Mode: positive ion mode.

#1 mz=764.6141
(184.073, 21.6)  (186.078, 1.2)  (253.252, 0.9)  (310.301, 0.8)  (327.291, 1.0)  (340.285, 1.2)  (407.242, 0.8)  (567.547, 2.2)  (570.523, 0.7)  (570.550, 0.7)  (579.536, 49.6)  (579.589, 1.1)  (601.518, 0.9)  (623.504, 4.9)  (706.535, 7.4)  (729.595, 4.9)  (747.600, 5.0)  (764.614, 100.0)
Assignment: Tentatively the lipid PC O-34:0;O (C42H86NO8P, [M+H]+). (p = 0.58). tR 6.7 min.

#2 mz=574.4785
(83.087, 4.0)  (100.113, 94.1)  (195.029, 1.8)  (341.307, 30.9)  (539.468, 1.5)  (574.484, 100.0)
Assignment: Small ions: 100.113 C6H14N+. Candidate ion formulas, none certain: C36H64NO4+, score 0.12. tR 6.5 min.

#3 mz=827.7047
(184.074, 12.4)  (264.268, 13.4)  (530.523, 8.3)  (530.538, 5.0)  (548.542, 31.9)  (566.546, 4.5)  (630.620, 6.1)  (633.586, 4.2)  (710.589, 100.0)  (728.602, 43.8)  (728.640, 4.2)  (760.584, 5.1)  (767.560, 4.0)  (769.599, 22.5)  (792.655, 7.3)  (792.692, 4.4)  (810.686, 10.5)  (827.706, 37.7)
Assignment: Tentative composition C48H95N2O8+. Another ion of the same compound would help confirm this. tR 6.8 min.

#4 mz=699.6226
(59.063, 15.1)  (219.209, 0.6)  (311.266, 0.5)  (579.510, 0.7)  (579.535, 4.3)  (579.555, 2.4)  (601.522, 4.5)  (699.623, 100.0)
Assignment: Composition C41H83N2O6+; not identified further. Another ion of the same compound would help confirm this. tR 7.1 min.

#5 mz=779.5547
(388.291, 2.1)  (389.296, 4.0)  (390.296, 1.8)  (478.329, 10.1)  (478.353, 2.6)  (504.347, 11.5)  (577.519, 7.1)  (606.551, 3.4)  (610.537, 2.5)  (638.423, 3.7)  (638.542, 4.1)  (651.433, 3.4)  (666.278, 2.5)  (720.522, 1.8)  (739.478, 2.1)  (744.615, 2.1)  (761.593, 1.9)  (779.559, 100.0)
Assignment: Tentative composition C40H80N2O10P+. (p = 0.59). tR 6.9 min.

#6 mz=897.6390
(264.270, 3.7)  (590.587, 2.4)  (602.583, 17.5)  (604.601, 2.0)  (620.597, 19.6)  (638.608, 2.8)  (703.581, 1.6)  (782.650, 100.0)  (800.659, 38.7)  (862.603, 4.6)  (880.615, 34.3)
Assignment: Losses from the precursor: NH3 to 880.615. Composition C46H93N2O12S+; not identified further. Class: Sphingolipids. (p = 0.98). tR 6.6 min.

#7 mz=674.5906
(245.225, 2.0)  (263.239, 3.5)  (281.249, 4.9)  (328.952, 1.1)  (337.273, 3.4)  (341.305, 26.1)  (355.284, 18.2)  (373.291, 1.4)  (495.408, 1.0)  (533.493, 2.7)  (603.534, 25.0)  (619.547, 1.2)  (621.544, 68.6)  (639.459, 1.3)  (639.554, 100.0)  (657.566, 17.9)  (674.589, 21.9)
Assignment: Losses from the precursor: NH3 to 657.566, H2O + NH3 to 639.554. Tentative composition C39H80NO7+. tR 6.2 min.

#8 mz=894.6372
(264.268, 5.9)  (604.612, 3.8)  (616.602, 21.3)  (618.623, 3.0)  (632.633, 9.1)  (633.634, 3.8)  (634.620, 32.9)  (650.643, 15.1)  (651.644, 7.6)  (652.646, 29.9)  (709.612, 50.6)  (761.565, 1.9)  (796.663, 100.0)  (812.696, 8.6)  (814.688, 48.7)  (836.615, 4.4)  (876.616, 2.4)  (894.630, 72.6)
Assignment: Losses from the precursor: SO3 to 814.688, H3PO4 to 796.663. tR 6.9 min.

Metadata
Source: Mus musculus
Run details: genotype: ob/+ heterozygote; time: 36 weeks of age; material: sciatic nerve; strain: BTBR; treatment: control diet; method: QTOF positive mode
Dataset: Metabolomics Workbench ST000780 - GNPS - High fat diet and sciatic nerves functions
